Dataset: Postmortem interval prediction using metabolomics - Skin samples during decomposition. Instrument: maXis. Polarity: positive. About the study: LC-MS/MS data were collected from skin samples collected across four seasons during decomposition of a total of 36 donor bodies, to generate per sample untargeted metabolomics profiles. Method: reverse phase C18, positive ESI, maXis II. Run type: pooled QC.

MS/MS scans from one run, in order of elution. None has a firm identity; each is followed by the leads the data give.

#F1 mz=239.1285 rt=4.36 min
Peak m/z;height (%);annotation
163.075;100;C10H11O2+ loss of C3H8O2
164.082;54;
105.036;45;
135.076;20;
123.033;16;
197.002;16;
95.060;14;
137.128;12;
164.055;10;
179.044;10;
223.125;10;
163.827;8;
168.135;7;
117.087;6;
Interpretation: Ion C13H19O4+, likely [M+H]+ of C13H18O4; structure open. A better scan would help confirm this. (p = 0.93).
Chance of each structure for C13H18O4 [M+H]+: 1-(2-hydroxypropoxy)propan-2-yl benzoate, CC(O)COCC(C)OC(=O)c1ccccc1 0.17 | 1-(1-hydroxypropan-2-yloxy)propan-2-yl benzoate, CC(CO)OCC(C)OC(=O)c1ccccc1 0.08 | 2-(2-hydroxypropoxy)propyl benzoate, CC(O)COC(C)COC(=O)c1ccccc1 0.08 | 3-(3-hydroxypropoxy)propyl benzoate, O=C(OCCCOCCCO)c1ccccc1 0.05 | 2-(1-hydroxypropan-2-yloxy)propyl benzoate, CC(CO)OC(C)COC(=O)c1ccccc1 0.04 | not listed 0.58

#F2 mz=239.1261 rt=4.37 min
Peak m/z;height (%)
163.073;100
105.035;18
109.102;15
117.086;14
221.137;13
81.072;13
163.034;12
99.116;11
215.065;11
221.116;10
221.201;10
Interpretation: Best ion formula, uncertain: C13H19O4+. Much of the strong signal is not assigned to this ion.

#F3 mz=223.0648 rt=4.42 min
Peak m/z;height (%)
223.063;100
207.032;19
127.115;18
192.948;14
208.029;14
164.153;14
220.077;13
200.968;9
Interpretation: Likely siloxane background ion. A better scan would help confirm this. (p = 0.93)

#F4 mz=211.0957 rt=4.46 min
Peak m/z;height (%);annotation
149.060;100;C9H9O2+ (piece *CCOC(=O)c1ccccc1)
105.035;32;C7H5O+ benzoyl
150.066;18;
211.097;10;C11H15O4+ (precursor)
105.017;8;C3H5O4+ loss of C8H10
106.033;7;
148.979;5;
150.035;5;
194.166;4;
123.048;3;
136.009;3;
192.147;3;
149.869;1;
Interpretation: [M+H]+ of C11H14O4, probably 2-(2-Hydroxyethoxy)ethyl benzoate, O=C(OCCOCCO)c1ccccc1. Likely class: Benzene and substituted derivatives. (p = 0.74).
Chance of each structure for C11H14O4 [M+H]+: 2-(2-Hydroxyethoxy)ethyl benzoate, O=C(OCCOCCO)c1ccccc1 0.74 | not listed 0.26

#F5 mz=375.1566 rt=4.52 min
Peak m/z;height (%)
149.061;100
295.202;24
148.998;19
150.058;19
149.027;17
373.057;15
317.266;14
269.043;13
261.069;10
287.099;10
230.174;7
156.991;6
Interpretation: Mass differences fit SO3 to 295.202. Tentative formulas, best first: C16H27N2O6S+ (78% of fragment height). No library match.

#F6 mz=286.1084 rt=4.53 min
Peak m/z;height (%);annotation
268.099;100;C16H14NO3+ loss of H2O
269.104;27;
268.048;17;
149.135;12;
184.104;12;
212.080;12;
97.065;10;C6H9O+ loss of C10H7NO3
212.101;10;
268.162;10;
267.902;9;
183.107;8;
279.832;8;
164.081;8;
269.043;7;
Interpretation: Best ion formula, uncertain: C16H16NO4+. A better scan would help confirm this. (p = 0.68).
Chance of each structure for C16H15NO4 [M+H]+: Coumarin 343, O=C(O)c1cc2cc3c4c(c2oc1=O)CCCN4CCC3 0.31 | not listed 0.69

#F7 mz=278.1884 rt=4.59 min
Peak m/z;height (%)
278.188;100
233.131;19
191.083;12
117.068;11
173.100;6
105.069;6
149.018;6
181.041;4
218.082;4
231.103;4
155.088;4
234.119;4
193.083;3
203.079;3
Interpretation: The ion is C20H24N+.

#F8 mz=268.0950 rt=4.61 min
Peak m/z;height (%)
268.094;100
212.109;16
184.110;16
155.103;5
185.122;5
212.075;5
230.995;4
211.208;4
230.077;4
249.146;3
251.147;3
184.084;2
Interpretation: [M+H-H2O]+ of C16H15NO4; best candidate, uncertain: Coumarin 343, O=C(O)c1cc2cc3c4c(c2oc1=O)CCCN4CCC3.
